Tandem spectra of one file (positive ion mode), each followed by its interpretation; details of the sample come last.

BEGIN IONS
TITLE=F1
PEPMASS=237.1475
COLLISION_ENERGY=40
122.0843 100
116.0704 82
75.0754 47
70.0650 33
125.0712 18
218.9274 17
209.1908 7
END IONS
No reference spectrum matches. No formula scored well. Small ions: 70.0650 C4H8N+. Possible markers: 70.0650 (proline immonium). Retention time: 440 s.

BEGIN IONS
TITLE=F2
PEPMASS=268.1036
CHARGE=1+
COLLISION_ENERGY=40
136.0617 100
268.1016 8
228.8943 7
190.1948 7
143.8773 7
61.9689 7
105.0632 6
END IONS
Ion formula probably C10H14N5O4+. Confidence 0.70. Retention time: 443 s.
Possible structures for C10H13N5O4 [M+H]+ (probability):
2-(hydroxymethyl)-5-(2-imino-1H-purin-9-yl)oxolane-3,4-diol, N=c1nc2c(c[nH]1)ncn2C1OC(CO)C(O)C1O: 14%
Adenosine, Nc1ncnc2c1ncn2C1OC(CO)C(O)C1O: 6%
2-(6-aminopurin-9-yl)-5-methoxyoxolane-3,4-diol, COC1OC(n2cnc3c(N)ncnc32)C(O)C1O: 4%
other: 76%
Peaks:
268.1016 precursor
136.0617 C5H6N5+ (loss of C5H8O4)

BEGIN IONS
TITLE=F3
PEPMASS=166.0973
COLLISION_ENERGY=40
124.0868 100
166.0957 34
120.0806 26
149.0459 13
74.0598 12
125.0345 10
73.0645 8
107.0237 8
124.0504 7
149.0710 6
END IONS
C8H12N3O+; most likely C8H11N3O as [M+H]+. No structure assigned. Confidence 0.80. The spectrum may be mixed. Retention time: 436 s.
Peaks:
166.0957 precursor
149.0710 C8H9N2O+ (loss of NH3)
124.0868 C6H10N3+ (loss of C2H2O)
124.0504 C5H6N3O+ (loss of C3H6)
107.0237 C5H3N2O+ (loss of C3H9N)
74.0598 C3H8NO+ (loss of C5H4N2)
73.0645 C4H9O+ (loss of C4H3N3)

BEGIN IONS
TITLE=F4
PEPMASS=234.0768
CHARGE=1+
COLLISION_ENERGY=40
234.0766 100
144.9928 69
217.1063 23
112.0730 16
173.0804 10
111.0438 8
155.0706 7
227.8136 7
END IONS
C7H17NNaO4S+; most likely C7H17NO4S as [M+Na]+. No structure assigned. Class: Organic sulfonic acids and derivatives. Confidence 0.76. Retention time: 435 s.
Possible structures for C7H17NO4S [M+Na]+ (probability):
C[N+](C)(CCO)CCCS(=O)(=O)[O-]: 35%
other: 65%
Peaks:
234.0766 precursor
144.9928 C3H6NaO3S+ (loss of C4H11NO)
112.0730 C4H11NNaO+ (loss of C3H6O3S)
111.0438 C6H7O2+ (loss of CH10NNaO2S)

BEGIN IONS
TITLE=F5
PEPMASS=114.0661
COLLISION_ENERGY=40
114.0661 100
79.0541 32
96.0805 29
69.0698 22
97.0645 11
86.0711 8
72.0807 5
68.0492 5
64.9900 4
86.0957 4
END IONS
Ion formula C4H8N3O+; adduct and structure open. This scan alone may not settle the call. The spectrum may be mixed. Retention time: 428 s.

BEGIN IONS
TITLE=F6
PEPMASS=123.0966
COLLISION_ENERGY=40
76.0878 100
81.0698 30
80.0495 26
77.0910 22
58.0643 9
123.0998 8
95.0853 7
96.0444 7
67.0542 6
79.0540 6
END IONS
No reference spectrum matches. No formula scored well. The spectrum may be mixed. Retention time: 426 s.

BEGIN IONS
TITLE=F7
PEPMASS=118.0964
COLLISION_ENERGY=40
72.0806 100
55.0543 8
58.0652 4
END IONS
C4H12N3O+; most likely C4H11N3O as [M+H]+. No structure assigned. The spectrum may be mixed. Retention time: 427 s.

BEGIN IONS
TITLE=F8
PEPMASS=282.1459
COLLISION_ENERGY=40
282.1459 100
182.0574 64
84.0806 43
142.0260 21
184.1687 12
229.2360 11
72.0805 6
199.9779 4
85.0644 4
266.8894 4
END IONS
C11H25NO5P+; most likely C11H24NO5P as [M+H]+. No structure assigned. Confidence 0.84. Retention time: 430 s.
Possible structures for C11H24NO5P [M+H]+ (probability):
CC1(C)CC(O)CC(C)(C)N1CCOP(=O)(O)O (in silico): 20%
other: 80%
Peaks:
282.1459 precursor
184.1687 C11H22NO+ (loss of H3PO4)
182.0574 C5H13NO4P+ (loss of C6H12O)
142.0260 C2H9NO4P+ (loss of C9H16O)
85.0644 C5H9O+ (loss of C6H16NO4P)
84.0806 C5H10N+ (loss of C6H15O5P)
72.0805 C4H10N+

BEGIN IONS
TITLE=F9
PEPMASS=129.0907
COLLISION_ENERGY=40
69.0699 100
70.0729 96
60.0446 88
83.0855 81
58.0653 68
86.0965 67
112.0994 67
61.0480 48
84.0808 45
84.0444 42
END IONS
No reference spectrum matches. No formula scored well. Precursor loses CH2O2 to 83.0855, C2H4O2 to 69.0699. Small ions: 84.0808 C5H10N+, 84.0444 C4H6NO+, 83.0855 C6H11+, 69.0699 C5H9+, 60.0446 C2H6NO+, 58.0653 C3H8N+. Possible markers: 84.0808 (lysine or pipecolate immonium), 84.0444 (glutamate or glutamine fragment). The spectrum may be mixed. Retention time: 429 s.

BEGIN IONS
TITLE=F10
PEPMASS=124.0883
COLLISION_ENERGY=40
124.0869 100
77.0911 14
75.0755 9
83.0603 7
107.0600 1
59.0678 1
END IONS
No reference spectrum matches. No formula scored well. Small ions: 107.0600 C6H7N2+, 83.0603 C4H7N2+. Retention time: 439 s.

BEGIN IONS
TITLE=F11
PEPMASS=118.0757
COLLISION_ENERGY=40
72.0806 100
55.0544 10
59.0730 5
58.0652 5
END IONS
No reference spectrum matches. No formula scored well. Small ions: 55.0544 C4H7+. The spectrum may be mixed. Retention time: 428 s.

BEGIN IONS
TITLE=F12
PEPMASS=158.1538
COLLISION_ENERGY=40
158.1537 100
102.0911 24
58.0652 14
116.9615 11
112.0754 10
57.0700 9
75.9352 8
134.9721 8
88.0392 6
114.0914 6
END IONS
Ion formula probably C9H20NO+. Confidence 0.59. Retention time: 438 s.
Peaks:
158.1537 precursor
114.0914 C6H12NO+ (loss of C3H8)
102.0911 C5H12NO+ (loss of C4H8)
58.0652 C3H8N+ (loss of C6H12O)
57.0700 C4H9+ (loss of C5H11NO)

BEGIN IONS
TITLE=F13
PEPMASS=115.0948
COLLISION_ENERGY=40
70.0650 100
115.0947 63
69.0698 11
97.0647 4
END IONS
Ion formula probably C6H12NO+. What was isolated is the M+1 isotope of that ion. Confidence 0.76. Retention time: 442 s.

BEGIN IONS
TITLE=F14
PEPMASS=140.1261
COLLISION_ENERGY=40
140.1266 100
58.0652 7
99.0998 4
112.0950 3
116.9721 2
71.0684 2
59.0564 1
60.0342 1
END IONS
Ion formula probably C8H15N2+. What was isolated is the M+1 isotope of that ion. Retention time: 440 s.

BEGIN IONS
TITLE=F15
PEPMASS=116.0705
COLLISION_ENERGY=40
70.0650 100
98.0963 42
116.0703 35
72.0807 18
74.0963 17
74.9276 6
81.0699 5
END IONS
C5H10NO2+; most likely C5H9NO2 as [M+H]+. No structure assigned. This scan alone may not settle the call. Confidence 0.89. The spectrum may be mixed. Retention time: 428 s.
Possible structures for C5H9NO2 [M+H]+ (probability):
Proline, O=C(O)C1CCCN1: 32%
2-iminopentanoic acid, CCCC(=N)C(=O)O: 6%
2-imino-3-methylbutanoic acid, CC(C)C(=N)C(=O)O: 6%
other: 56%
Peaks:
116.0703 precursor
72.0807 C4H10N+ (loss of CO2)
70.0650 C4H8N+ (loss of CH2O2)

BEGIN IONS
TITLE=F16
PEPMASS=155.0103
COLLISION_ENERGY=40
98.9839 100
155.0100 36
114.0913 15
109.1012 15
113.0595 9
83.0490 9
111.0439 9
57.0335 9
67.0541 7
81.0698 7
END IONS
Ion formula probably C5H8KO3+. This ion alone may not settle the call. Confidence 0.69. The spectrum may be mixed. Retention time: 435 s.
Peaks:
155.0100 precursor
98.9839 C2H4KO2+ (loss of C3H4O)
57.0335 C3H5O+ (loss of C2H3KO2)

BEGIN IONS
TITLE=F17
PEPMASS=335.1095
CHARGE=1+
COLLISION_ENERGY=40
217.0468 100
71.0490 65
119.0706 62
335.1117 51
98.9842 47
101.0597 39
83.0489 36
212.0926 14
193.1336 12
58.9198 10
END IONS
[M+H]+ of C10H23O10P; best candidate, uncertain: O=P(O)(OCC(CO)(CO)CO)OCC(CO)(CO)CO. Confidence 0.60. Retention time: 435 s.
Possible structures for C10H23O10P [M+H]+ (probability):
O=P(O)(OCC(CO)(CO)CO)OCC(CO)(CO)CO: 60%
other: 40%
Peaks:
335.1117 precursor
217.0468 C5H14O7P+ (loss of C5H10O3)
119.0706 C5H11O3+
101.0597 C5H9O2+
98.9842 H4O4P+
83.0489 C5H7O+
71.0490 C4H7O+

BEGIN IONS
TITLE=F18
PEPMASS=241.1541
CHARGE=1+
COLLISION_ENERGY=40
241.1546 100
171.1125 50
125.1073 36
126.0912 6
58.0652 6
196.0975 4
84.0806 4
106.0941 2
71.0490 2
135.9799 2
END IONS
Ion formula probably C12H21N2O3+. Confidence 0.78. Retention time: 442 s.
Peaks:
241.1546 precursor
196.0975 C10H14NO3+ (loss of C2H7N)
171.1125 C8H15N2O2+ (loss of C4H6O)
126.0912 C7H12NO+ (loss of C5H9NO2)
125.1073 C7H13N2+ (loss of C5H8O3)
84.0806 C5H10N+ (loss of C7H11NO3)
71.0490 C4H7O+ (loss of C8H14N2O2)
58.0652 C3H8N+ (loss of C9H13NO3)

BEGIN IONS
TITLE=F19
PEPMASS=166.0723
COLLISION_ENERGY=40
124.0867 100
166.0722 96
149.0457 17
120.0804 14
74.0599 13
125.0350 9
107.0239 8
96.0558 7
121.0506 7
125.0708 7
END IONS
Ion formula C6H8N5O+; adduct and structure open. Possibly formed in the source. The spectrum may be mixed. Retention time: 436 s.

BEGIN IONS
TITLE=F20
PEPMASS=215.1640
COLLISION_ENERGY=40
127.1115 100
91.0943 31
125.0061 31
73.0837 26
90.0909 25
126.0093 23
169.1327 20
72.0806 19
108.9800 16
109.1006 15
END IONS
Ion formula C12H23O3+; adduct and structure open. This scan alone may not settle the call. The spectrum may be mixed. Retention time: 427 s.

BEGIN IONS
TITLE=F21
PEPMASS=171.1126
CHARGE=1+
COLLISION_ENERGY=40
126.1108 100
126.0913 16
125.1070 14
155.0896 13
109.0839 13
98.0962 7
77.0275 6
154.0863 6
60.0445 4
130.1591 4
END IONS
C8H15N2O2+; most likely C8H14N2O2 as [M+H]+. No structure assigned. Some main peaks are unassigned, so the spectrum may be mixed. Retention time: 429 s.

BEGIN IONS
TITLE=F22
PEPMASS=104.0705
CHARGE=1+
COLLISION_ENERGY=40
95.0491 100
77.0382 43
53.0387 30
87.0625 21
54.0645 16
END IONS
Ion formula probably C4H10NO2+. This scan alone may not settle the call. Some main peaks are unassigned, so the spectrum may be mixed. Retention time: 427 s.

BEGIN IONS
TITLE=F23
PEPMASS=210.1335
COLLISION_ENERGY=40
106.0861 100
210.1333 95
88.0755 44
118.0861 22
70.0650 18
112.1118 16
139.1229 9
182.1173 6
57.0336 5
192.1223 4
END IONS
Likely bis-tris, OCCN(CCO)C(CO)(CO)CO or a close isomer (C8H19NO5, [M+H]+). Class: Organonitrogen compounds. Confidence 0.80. The spectrum may be mixed. Retention time: 426 s.
Possible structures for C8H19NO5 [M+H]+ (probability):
bis-tris, OCCN(CCO)C(CO)(CO)CO: 43%
other: 57%
Peaks:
210.1333 precursor
192.1223 C8H18NO4+ (loss of H2O)
118.0861 C5H12NO2+ (loss of C3H8O3)
112.1118 C7H14N+ (loss of CH6O5)
106.0861 C4H12NO2+ (loss of C4H8O3)
88.0755 C4H10NO+ (loss of C4H10O4)
70.0650 C4H8N+ (loss of C4H12O5)
57.0336 C3H5O+ (loss of C5H15NO4)

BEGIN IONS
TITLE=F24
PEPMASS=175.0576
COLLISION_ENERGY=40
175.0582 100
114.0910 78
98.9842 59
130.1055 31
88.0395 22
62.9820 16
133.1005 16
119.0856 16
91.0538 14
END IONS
Ion formula probably C5H12NaO5+. This ion alone may not settle the call. Retention time: 433 s.

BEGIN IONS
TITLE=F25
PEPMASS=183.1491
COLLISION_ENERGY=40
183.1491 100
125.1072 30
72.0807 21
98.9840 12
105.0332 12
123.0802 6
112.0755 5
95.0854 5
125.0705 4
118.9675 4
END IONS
Ion formula probably C10H19N2O+. Confidence 0.65. The spectrum may be mixed. Retention time: 431 s.
Peaks:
183.1491 precursor
125.1072 C7H13N2+ (loss of C3H6O)
125.0705 C6H9N2O+ (loss of C4H10)
123.0802 C8H11O+ (loss of C2H8N2)
112.0755 C6H10NO+ (loss of C4H9N)
95.0854 C7H11+ (loss of C3H8N2O)
72.0807 C4H10N+ (loss of C6H9NO)

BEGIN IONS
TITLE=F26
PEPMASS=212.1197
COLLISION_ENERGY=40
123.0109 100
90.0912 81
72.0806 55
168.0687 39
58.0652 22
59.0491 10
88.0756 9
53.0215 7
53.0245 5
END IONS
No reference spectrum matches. No formula scored well. Small ions: 72.0806 C4H10N+, 58.0652 C3H8N+. The spectrum may be mixed. Retention time: 427 s.

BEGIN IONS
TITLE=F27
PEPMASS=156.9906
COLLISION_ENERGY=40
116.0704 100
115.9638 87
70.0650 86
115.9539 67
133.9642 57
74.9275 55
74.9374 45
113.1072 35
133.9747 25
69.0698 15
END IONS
Likely inorganic or metal-containing ion. Confidence 0.80. The spectrum may be mixed. Retention time: 438 s.

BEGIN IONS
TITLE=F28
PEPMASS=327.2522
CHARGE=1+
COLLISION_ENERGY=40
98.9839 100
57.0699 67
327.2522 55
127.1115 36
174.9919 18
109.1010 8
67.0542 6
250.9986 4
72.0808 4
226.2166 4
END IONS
Ion formula C19H35O4+; adduct and structure open. Possibly formed in the source. Retention time: 425 s.

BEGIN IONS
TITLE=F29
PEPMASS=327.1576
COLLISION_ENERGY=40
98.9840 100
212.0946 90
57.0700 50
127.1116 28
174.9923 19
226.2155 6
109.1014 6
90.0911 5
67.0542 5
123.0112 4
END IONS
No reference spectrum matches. No formula scored well. Small ions: 127.1116 C8H15O+, 109.1014 C8H13+, 57.0700 C4H9+. The spectrum may be mixed. Retention time: 437 s.

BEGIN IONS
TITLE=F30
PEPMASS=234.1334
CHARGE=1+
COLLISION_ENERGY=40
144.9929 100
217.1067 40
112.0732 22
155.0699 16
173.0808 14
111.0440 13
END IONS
Ion formula C10H20NO5+; adduct and structure open. The spectrum may be mixed. Retention time: 434 s.

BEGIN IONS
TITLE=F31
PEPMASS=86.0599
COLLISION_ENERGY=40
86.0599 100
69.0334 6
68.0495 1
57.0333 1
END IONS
[M+H]+ of C4H7NO; a weak lead is 2-Pyrrolidinone, OC1=NCCC1 or something close to it. Confidence 0.66. Retention time: 433 s.
Possible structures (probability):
2-Pyrrolidinone, OC1=NCCC1 as [M+H]+: 33%
gamma-Aminobutyric acid, NCCCC(=O)O as [M+H-H2O]+: 5%
other: 62%
Peaks:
86.0599 precursor
69.0334 C4H5O+ (loss of NH3)
68.0495 C4H6N+ (loss of H2O)
57.0333 C3H5O+ (loss of CH3N)

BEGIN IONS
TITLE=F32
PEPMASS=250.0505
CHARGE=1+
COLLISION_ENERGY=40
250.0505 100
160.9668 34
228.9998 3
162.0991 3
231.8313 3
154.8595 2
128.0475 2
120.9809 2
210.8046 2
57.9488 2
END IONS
Ion formula probably C7H17KNO4S+. This ion alone may not settle the call. Confidence 0.87. Retention time: 436 s.
Peaks:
250.0505 precursor
160.9668 C3H6KO3S+ (loss of C4H11NO)
128.0475 C4H11KNO+ (loss of C3H6O3S)

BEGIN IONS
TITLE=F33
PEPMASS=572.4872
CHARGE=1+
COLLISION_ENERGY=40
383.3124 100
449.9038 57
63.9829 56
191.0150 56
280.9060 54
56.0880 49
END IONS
Ion formula probably C33H66NO6+. Some main peaks are unassigned, so the spectrum may be mixed. Retention time: 431 s.

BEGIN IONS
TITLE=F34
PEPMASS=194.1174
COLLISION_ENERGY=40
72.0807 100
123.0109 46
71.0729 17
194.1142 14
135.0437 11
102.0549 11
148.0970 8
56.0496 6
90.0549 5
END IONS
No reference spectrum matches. No formula scored well. Small ions: 102.0549 C4H8NO2+, 72.0807 C4H10N+, 56.0496 C3H6N+. The spectrum may be mixed. Retention time: 431 s.

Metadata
Instrument: Thermo Q Exactive HF-X Orbitrap
Method: data-dependent MS/MS, positive mode
Run type: pooled QC
This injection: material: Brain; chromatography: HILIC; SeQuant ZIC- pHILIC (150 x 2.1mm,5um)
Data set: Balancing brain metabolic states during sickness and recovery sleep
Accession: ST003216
